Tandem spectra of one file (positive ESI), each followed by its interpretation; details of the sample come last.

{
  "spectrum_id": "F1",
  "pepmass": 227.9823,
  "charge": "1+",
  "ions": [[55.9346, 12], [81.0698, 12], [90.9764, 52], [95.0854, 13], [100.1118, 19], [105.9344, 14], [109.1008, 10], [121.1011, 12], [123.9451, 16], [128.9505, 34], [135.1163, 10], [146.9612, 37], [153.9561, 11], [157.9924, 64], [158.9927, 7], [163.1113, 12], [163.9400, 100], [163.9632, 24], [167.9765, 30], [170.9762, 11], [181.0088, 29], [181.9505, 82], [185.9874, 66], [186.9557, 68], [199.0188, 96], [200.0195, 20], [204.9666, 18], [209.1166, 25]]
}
Probably not a sample metabolite as such: iron adduct ion, FeC6H8N2O4+. Confidence 0.76. Elutes at 3.1 min.

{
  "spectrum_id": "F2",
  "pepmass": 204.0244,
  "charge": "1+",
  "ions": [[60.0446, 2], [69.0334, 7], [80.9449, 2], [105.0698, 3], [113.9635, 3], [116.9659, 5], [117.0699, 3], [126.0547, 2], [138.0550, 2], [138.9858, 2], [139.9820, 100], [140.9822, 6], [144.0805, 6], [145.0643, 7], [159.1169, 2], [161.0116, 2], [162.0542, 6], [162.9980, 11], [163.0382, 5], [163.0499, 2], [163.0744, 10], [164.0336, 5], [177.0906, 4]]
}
No formula scored well. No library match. Elutes at 5.2 min.

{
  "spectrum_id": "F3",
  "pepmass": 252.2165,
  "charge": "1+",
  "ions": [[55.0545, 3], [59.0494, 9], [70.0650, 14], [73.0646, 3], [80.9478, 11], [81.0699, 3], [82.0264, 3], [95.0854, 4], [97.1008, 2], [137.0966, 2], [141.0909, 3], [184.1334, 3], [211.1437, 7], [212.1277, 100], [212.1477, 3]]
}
Tentative composition C12H30NO4+. A better scan would help confirm this. Much of the strong signal is not assigned to this ion. Elutes at 5.7 min.

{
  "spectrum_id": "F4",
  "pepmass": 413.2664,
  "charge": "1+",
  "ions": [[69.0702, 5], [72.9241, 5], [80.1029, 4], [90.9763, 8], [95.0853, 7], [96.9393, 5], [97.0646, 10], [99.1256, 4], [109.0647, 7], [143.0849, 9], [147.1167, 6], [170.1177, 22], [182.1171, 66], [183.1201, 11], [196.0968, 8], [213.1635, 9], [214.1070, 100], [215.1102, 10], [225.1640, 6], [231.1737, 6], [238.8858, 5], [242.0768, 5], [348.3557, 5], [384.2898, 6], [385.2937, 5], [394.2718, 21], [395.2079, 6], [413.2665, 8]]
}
Tentative composition C24H38NaO4+. This spectrum alone may not be enough to confirm it. Much of the strong signal is not assigned to this ion. Elutes at 6.0 min.

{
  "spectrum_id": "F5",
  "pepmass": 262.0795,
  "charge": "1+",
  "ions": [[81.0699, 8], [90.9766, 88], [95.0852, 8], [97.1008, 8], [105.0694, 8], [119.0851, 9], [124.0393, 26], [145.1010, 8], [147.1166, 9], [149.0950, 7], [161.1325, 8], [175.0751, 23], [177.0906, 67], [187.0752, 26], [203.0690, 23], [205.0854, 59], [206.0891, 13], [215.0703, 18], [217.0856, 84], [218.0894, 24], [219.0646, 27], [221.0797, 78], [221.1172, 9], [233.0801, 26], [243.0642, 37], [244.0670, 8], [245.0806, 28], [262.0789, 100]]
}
Small ions: 124.0393 C6H6NO2+, 81.0699 C6H9+. No formula scored well. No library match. Elutes at 7.1 min.

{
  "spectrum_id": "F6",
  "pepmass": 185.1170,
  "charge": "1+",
  "ions": [[57.0701, 34, "C4H9+ (C6H8O3 lost)"], [67.0542, 24, "C5H7+ (C5H10O3 lost)"], [79.0541, 13, "C6H7+ (C4H10O3 lost)"], [81.0698, 94, "C6H9+ (C4H8O3 lost)"], [84.9596, 11], [85.0283, 17, "C4H5O2+ (C6H12O lost)"], [93.0698, 19, "C7H9+ (C3H8O3 lost)"], [95.0852, 9, "C7H11+ (C3H6O3 lost)"], [102.0548, 31], [102.0912, 34], [114.9560, 18], [115.9638, 16], [116.9717, 20], [117.9795, 29], [121.1010, 100, "C9H13+ (CH2O2 + H2O lost)"], [123.1166, 34, "C9H15+ (CH2O3 lost)"], [125.0595, 18, "C7H9O2+ (C3H8O lost)"], [132.9666, 19], [133.9743, 9], [139.0753, 12, "C8H11O2+ (C2H6O lost)"], [139.1115, 8, "C9H15O+ (CH2O2 lost)"], [139.9876, 13], [140.9955, 11], [143.9805, 9], [149.0957, 22, "C10H13O+ (2 H2O lost)"], [161.9695, 12], [167.1064, 73, "C10H15O2+ (H2O lost)"], [185.1167, 100, "C10H17O3+ precursor"]]
}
Ion C10H17O3+, likely [M+H]+ of C10H16O3; structure open. Confidence 0.89. Elutes at 7.4 min.

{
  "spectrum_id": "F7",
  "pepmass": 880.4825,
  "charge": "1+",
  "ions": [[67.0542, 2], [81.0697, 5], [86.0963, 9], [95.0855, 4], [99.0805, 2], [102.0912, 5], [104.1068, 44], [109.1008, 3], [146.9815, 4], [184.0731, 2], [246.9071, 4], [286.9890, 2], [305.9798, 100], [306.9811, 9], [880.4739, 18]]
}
Small ions: 104.1068 C5H14NO+, 86.0963 C5H12N+. Often a marker: 104.1068 (choline); isomers are possible. No formula scored well. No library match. Elutes at 8.4 min.

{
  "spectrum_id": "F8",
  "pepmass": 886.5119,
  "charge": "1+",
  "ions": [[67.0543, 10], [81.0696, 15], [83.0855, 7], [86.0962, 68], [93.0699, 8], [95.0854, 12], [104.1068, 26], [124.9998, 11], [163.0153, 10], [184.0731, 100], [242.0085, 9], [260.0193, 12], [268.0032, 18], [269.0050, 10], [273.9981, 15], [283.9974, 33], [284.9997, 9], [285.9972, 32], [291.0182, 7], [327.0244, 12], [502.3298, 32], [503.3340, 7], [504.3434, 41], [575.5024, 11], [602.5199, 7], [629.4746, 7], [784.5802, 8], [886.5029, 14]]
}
Small ions: 104.1068 C5H14NO+, 95.0854 C7H11+, 93.0699 C7H9+, 86.0962 C5H12N+, 83.0855 C6H11+, 81.0696 C6H9+, 67.0543 C5H7+. Often a marker: 104.1068 (choline); isomers are possible. No formula scored well. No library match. Elutes at 8.7 min.

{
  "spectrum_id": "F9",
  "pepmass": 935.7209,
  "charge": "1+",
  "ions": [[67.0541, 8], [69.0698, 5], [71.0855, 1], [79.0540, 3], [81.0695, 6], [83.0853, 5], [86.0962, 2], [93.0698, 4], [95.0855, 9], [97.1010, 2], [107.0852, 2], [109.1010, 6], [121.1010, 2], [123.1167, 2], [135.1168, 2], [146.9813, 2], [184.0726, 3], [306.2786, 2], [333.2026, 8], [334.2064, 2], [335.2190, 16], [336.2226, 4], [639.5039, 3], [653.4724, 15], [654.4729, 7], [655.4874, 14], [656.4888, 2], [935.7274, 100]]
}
Tentative composition C51H100NO13+. The selected precursor is its M+1 isotope peak. Confidence 0.71. Elutes at 8.7 min.

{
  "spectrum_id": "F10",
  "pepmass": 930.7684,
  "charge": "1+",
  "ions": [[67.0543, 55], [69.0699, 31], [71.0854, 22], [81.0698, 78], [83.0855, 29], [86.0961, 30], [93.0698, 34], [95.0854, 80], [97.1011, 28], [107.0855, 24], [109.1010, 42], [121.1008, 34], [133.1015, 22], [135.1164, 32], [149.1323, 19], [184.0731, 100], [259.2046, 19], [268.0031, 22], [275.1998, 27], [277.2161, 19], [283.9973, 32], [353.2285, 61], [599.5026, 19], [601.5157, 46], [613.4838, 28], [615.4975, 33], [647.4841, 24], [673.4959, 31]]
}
Small ions: 149.1323 C11H17+, 135.1164 C10H15+, 133.1015 C10H13+, 121.1008 C9H13+, 109.1010 C8H13+, 107.0855 C8H11+, 97.1011 C7H13+, 95.0854 C7H11+, 93.0698 C7H9+, 86.0961 C5H12N+, 83.0855 C6H11+, 81.0698 C6H9+, 71.0854 C5H11+, 69.0699 C5H9+, 67.0543 C5H7+. No formula scored well. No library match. Elutes at 8.8 min.

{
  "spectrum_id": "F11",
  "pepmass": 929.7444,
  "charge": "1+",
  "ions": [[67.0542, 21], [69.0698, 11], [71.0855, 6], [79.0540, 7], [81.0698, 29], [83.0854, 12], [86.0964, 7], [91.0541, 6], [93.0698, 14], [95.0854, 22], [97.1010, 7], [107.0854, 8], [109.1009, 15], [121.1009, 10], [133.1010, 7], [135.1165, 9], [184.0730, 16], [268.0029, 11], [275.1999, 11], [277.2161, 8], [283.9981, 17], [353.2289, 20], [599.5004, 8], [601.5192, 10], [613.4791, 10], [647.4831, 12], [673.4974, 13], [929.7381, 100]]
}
Small ions: 135.1165 C10H15+, 133.1010 C10H13+, 121.1009 C9H13+, 109.1009 C8H13+, 107.0854 C8H11+, 97.1010 C7H13+, 95.0854 C7H11+, 93.0698 C7H9+, 91.0541 C7H7+, 86.0964 C5H12N+, 83.0854 C6H11+, 81.0698 C6H9+, 79.0540 C6H7+, 71.0855 C5H11+, 69.0698 C5H9+, 67.0542 C5H7+. Often a marker: 91.0541 (benzyl or tropylium); isomers are possible. No formula scored well. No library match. Elutes at 8.9 min.

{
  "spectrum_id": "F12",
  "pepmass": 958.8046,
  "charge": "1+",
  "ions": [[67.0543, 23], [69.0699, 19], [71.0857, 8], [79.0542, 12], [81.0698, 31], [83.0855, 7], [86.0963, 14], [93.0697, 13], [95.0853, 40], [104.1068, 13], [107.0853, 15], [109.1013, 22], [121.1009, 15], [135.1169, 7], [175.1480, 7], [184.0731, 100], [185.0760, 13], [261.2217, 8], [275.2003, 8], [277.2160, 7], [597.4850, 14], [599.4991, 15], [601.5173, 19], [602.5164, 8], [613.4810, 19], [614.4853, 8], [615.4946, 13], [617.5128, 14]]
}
Small ions: 135.1169 C10H15+, 121.1009 C9H13+, 109.1013 C8H13+, 107.0853 C8H11+, 104.1068 C5H14NO+, 95.0853 C7H11+, 93.0697 C7H9+, 86.0963 C5H12N+, 83.0855 C6H11+, 81.0698 C6H9+, 79.0542 C6H7+, 71.0857 C5H11+, 69.0699 C5H9+, 67.0543 C5H7+. No formula scored well. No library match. Elutes at 9.0 min.

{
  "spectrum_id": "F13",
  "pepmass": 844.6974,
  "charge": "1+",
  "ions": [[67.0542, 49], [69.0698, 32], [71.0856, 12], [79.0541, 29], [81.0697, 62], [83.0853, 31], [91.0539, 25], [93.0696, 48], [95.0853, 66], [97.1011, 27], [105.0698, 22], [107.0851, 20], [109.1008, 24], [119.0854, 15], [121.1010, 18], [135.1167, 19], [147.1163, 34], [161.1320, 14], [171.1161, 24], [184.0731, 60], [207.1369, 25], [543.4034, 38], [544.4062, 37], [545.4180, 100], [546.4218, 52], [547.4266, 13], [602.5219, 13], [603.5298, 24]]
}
Small ions: 171.1161 C13H15+, 161.1320 C12H17+, 147.1163 C11H15+, 135.1167 C10H15+, 121.1010 C9H13+, 119.0854 C9H11+, 109.1008 C8H13+, 107.0851 C8H11+, 105.0698 C8H9+, 97.1011 C7H13+, 95.0853 C7H11+, 93.0696 C7H9+, 91.0539 C7H7+, 83.0853 C6H11+, 81.0697 C6H9+, 79.0541 C6H7+, 71.0856 C5H11+, 69.0698 C5H9+, 67.0542 C5H7+. Often a marker: 91.0539 (benzyl or tropylium); isomers are possible. No formula scored well. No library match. Elutes at 9.5 min.

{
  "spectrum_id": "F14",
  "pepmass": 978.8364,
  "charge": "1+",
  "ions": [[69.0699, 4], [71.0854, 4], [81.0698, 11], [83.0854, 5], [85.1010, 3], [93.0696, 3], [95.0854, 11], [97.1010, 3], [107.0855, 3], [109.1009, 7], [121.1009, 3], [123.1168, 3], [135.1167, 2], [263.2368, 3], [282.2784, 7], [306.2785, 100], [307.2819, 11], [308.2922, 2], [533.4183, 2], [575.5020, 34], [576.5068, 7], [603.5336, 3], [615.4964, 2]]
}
Small ions: 109.1009 C8H13+, 95.0854 C7H11+, 81.0698 C6H9+. No formula scored well. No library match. Elutes at 9.8 min.

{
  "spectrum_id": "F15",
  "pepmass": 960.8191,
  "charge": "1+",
  "ions": [[67.0542, 28, "C5H7+"], [69.0699, 16, "C5H9+"], [70.0146, 11], [74.0963, 100, "C4H12N+"], [81.0698, 38, "C6H9+"], [83.0854, 18, "C6H11+"], [88.0754, 7, "C4H10NO+"], [93.0696, 11, "C7H9+"], [95.0854, 36, "C7H11+"], [97.1012, 19, "C7H13+"], [107.0857, 12, "C8H11+"], [109.1012, 25, "C8H13+"], [119.0851, 7, "C9H11+"], [121.1010, 16, "C9H13+"], [133.1010, 6, "C10H13+"], [135.1169, 11, "C10H15+"], [149.1322, 12, "C11H17+"], [161.1326, 6, "C12H17+"], [259.2044, 13, "C18H27O+"], [339.2871, 12], [599.5046, 21], [601.5175, 13, "C39H69O4+"], [602.5192, 13], [603.5300, 12], [615.4962, 20, "C39H67O5+"], [617.5099, 19], [619.5286, 7, "C39H71O5+"], [661.5230, 6]]
}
Tentative composition C59H110NO8+. Another ion of the same compound would help confirm this. Confidence 0.52. Elutes at 11.9 min.

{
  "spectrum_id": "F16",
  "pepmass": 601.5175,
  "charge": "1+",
  "ions": [[55.0545, 20, "C4H7+"], [57.0701, 10, "C4H9+"], [67.0542, 60, "C5H7+"], [69.0698, 40, "C5H9+"], [79.0541, 17, "C6H7+"], [81.0698, 79, "C6H9+"], [82.0730, 5], [83.0854, 32, "C6H11+"], [90.9765, 16], [91.0543, 8, "C7H7+"], [93.0697, 22, "C7H9+"], [95.0854, 68, "C7H11+"], [97.1010, 19, "C7H13+"], [107.0853, 16, "C8H11+"], [107.9667, 23], [109.1010, 31, "C8H13+"], [111.1165, 8, "C8H15+"], [121.1009, 22, "C9H13+"], [123.1166, 16, "C9H15+"], [133.1008, 7, "C10H13+"], [135.1167, 19, "C10H15+"], [149.1323, 9, "C11H17+"], [158.9638, 14], [226.9509, 11], [243.9415, 15], [263.2369, 7, "C18H31O+"], [265.2530, 7, "C18H33O+"], [601.5179, 100, "C39H69O4+ precursor"]]
}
Ion C39H69O4+, likely [M+H-H2O]+ of C39H70O5; structure open. Confidence 0.89. Elutes at 12.1 min.

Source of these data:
Acquired on: Q Exactive
Run type: blank
Method: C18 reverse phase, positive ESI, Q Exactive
Title: Chemical and Genetic Fungal Diversity
Keywords: LCMS, ALTERNARIA
